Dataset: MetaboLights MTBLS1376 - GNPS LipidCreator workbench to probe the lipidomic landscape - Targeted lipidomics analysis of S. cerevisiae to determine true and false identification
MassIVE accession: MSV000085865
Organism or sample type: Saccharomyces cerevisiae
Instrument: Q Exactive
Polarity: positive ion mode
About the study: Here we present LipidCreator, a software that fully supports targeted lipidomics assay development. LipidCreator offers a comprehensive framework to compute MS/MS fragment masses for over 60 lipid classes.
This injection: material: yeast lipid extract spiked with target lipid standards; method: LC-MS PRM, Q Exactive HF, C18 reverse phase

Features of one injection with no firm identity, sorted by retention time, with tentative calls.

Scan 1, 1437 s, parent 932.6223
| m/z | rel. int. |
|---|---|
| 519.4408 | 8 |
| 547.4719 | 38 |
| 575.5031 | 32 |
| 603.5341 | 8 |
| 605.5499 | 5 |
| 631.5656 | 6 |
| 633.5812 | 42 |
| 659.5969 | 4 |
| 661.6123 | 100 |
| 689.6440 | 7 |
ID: Ion formula probably C49H91NO13P+. The call may need more than this one scan.
Peaks: m/z 519.4408 C33H59O4+; m/z 547.4719 C35H63O4+; m/z 575.5031 C37H67O4+; m/z 603.5341 C39H71O4+; m/z 605.5499 C39H73O4+; m/z 631.5656 C41H75O4+; m/z 633.5812 C41H77O4+; m/z 659.5969 C43H79O4+; m/z 661.6123 C43H81O4+; m/z 689.6440 C45H85O4+

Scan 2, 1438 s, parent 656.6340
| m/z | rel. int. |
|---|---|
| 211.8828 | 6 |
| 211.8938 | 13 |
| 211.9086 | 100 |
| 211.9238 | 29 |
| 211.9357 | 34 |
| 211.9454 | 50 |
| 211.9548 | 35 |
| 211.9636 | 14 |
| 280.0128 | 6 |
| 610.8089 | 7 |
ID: Likely inorganic or metal-containing ion.

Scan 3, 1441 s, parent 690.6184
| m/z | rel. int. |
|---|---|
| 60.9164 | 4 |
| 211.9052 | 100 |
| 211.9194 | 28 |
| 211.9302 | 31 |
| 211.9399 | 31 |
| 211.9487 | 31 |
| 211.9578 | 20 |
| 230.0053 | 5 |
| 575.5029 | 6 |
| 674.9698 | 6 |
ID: Likely inorganic or metal-containing ion.

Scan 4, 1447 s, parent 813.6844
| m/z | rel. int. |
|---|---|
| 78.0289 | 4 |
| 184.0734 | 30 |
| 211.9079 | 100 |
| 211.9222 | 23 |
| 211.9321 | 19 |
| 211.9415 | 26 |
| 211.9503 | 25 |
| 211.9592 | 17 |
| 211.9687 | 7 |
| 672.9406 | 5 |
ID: Ion formula probably C47H94N2O6P+. Much of the strong signal is not assigned to this ion.

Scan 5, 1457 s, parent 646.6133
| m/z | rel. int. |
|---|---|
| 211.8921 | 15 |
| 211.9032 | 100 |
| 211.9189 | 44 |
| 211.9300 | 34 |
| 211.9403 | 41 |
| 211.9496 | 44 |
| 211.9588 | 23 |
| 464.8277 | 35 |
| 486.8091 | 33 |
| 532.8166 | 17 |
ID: Likely inorganic or metal-containing ion.

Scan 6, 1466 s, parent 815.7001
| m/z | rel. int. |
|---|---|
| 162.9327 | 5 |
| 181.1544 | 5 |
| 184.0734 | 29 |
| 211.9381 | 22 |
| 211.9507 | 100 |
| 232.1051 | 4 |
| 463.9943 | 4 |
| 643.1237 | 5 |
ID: Ion formula probably C47H96N2O6P+. Much of the strong signal is not assigned to this ion.

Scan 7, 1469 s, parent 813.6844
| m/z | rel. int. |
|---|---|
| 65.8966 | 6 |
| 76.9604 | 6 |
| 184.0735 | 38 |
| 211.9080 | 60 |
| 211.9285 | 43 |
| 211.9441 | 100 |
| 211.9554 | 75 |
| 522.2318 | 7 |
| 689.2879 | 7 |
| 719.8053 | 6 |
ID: Ion formula probably C47H94N2O6P+. Much of the strong signal is not assigned to this ion.

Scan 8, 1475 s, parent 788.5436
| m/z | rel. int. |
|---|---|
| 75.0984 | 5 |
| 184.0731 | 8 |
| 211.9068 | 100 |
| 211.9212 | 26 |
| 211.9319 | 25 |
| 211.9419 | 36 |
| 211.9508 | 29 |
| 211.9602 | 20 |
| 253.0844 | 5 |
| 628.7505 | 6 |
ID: Ion formula probably C42H79NO10P+. Much of the strong signal is not assigned to this ion.

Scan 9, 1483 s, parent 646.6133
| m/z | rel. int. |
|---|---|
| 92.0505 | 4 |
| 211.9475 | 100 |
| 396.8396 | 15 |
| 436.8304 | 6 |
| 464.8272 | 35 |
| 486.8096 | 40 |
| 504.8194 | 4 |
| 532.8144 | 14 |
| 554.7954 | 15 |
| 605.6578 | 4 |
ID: Likely inorganic or metal-containing ion.

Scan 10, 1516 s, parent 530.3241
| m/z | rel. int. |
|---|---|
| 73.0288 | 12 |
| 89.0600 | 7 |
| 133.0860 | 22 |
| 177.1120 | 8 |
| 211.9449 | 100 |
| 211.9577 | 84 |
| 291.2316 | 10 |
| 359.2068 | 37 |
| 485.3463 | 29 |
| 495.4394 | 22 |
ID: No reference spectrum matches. No formula scored well. Low-mass fragments fit 133.0860 C6H13O3+, 89.0600 C4H9O2+, 73.0288 C3H5O2+. Possible markers: 133.0860 (polyethylene glycol unit).

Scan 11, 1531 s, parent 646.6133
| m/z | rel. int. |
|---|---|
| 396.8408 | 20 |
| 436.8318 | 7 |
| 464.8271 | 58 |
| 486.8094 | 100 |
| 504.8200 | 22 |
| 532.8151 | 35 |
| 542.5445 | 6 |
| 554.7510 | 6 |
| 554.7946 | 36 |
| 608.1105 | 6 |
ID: Likely inorganic or metal-containing ion.

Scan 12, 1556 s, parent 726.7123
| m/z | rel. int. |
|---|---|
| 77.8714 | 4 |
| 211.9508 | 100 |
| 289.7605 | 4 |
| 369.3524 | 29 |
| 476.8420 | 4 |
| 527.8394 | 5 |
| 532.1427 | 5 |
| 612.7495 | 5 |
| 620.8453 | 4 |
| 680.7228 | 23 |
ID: Ion formula probably C49H92NO2+. A better scan would help confirm this. Much of the strong signal is not assigned to this ion.

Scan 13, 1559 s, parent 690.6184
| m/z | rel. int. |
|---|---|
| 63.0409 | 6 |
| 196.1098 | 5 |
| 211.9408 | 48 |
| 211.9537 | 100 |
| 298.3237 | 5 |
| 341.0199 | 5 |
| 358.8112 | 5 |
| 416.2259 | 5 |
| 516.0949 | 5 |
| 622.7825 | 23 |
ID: Likely inorganic or metal-containing ion.

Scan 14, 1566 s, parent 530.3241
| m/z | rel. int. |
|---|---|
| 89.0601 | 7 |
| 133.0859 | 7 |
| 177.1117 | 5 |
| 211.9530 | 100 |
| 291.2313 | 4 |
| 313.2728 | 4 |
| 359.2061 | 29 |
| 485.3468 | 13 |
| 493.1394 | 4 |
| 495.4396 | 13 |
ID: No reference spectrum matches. No formula scored well. Low-mass fragments fit 133.0859 C6H13O3+, 89.0601 C4H9O2+.

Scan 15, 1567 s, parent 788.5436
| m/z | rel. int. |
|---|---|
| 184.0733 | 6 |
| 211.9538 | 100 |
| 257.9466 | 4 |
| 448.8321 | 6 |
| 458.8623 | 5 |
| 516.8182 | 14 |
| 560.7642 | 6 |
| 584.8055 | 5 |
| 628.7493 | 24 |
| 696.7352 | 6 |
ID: Ion formula probably C42H79NO10P+. Much of the strong signal is not assigned to this ion.

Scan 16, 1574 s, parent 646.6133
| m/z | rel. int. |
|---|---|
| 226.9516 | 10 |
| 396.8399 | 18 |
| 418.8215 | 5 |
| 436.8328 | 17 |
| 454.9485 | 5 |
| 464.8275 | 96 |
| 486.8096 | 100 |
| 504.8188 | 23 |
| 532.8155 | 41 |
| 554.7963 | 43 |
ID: Likely inorganic or metal-containing ion.

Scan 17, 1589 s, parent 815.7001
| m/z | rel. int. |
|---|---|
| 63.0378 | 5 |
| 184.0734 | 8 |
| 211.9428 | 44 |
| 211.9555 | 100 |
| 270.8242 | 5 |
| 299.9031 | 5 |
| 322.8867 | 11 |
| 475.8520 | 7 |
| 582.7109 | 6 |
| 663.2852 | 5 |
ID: Ion formula probably C47H96N2O6P+. Much of the strong signal is not assigned to this ion.

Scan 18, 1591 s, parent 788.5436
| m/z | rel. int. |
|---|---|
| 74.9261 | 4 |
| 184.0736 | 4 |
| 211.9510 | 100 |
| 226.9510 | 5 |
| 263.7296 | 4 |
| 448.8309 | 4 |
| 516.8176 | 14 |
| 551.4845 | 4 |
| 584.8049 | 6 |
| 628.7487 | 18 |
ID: Ion formula probably C42H79NO10P+. Much of the strong signal is not assigned to this ion.

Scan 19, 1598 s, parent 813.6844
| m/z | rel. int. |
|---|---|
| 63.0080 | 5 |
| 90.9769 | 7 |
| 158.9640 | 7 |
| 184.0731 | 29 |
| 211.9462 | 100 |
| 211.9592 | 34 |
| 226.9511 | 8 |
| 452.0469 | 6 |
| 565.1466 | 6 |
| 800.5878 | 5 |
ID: Ion formula probably C47H94N2O6P+. A better scan would help confirm this. Much of the strong signal is not assigned to this ion.

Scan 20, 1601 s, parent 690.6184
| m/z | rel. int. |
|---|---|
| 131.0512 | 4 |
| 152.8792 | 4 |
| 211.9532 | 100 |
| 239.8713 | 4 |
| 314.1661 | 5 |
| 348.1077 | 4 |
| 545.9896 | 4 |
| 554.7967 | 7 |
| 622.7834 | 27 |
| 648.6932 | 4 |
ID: Likely inorganic or metal-containing ion.

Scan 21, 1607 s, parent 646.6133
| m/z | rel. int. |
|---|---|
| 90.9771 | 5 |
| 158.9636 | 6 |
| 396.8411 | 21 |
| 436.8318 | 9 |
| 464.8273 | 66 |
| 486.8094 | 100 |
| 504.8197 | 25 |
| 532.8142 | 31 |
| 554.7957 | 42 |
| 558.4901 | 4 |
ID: Likely inorganic or metal-containing ion.

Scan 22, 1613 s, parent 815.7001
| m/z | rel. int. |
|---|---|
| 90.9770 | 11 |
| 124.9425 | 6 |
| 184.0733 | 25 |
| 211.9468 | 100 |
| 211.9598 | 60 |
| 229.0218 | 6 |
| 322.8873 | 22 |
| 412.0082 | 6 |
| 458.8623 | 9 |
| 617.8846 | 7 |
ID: Ion formula probably C47H96N2O6P+. Much of the strong signal is not assigned to this ion.

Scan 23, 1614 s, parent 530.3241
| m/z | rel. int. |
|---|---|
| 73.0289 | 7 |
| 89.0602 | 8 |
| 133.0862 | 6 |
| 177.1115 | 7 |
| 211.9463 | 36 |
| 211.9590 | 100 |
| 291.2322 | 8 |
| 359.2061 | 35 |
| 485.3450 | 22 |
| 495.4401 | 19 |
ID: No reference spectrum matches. No formula scored well. Low-mass fragments fit 133.0862 C6H13O3+, 89.0602 C4H9O2+, 73.0289 C3H5O2+.

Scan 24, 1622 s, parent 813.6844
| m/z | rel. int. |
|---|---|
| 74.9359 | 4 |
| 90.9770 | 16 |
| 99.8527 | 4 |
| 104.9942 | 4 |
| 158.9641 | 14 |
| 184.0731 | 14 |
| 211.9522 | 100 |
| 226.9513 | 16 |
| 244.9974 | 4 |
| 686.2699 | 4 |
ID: Ion formula probably C47H94N2O6P+. Much of the strong signal is not assigned to this ion.

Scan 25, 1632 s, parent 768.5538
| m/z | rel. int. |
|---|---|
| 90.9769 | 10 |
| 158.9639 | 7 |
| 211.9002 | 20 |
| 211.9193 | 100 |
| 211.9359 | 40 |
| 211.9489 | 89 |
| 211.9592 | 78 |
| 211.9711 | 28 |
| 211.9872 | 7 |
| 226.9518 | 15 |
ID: Ion formula probably C43H79NO8P+. Much of the strong signal is not assigned to this ion.

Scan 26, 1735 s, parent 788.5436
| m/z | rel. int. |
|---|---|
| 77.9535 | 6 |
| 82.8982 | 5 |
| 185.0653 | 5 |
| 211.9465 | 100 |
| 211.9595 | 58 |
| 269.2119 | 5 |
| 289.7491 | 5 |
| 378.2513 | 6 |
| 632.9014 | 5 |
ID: Ion formula probably C42H79NO10P+. Much of the strong signal is not assigned to this ion.

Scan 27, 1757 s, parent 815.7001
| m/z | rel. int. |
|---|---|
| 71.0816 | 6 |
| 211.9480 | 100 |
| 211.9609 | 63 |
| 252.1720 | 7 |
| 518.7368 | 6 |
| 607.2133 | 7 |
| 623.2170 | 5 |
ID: Ion formula probably C47H96N2O6P+. Much of the strong signal is not assigned to this ion.

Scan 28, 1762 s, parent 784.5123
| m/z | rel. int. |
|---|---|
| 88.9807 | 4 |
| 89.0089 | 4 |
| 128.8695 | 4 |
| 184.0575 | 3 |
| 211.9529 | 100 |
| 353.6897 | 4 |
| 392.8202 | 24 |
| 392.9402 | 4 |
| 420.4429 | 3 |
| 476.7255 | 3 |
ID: Ion formula probably C42H75NO10P+. Much of the strong signal is not assigned to this ion.

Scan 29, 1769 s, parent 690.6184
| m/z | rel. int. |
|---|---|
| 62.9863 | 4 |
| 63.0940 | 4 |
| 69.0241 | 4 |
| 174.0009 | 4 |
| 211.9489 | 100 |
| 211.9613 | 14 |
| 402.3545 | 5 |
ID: Likely inorganic or metal-containing ion.

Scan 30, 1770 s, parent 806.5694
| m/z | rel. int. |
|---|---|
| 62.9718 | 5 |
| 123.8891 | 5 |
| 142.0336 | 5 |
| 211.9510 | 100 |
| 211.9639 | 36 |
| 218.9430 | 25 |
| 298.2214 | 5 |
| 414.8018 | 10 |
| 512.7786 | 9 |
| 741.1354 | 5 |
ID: Ion formula probably C46H81NO8P+. Much of the strong signal is not assigned to this ion.

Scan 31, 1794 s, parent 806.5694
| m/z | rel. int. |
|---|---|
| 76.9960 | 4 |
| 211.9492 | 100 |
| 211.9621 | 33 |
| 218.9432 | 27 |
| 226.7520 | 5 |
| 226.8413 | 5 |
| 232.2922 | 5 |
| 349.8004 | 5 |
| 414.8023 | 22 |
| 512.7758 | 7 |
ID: Ion formula probably C46H81NO8P+. Much of the strong signal is not assigned to this ion.
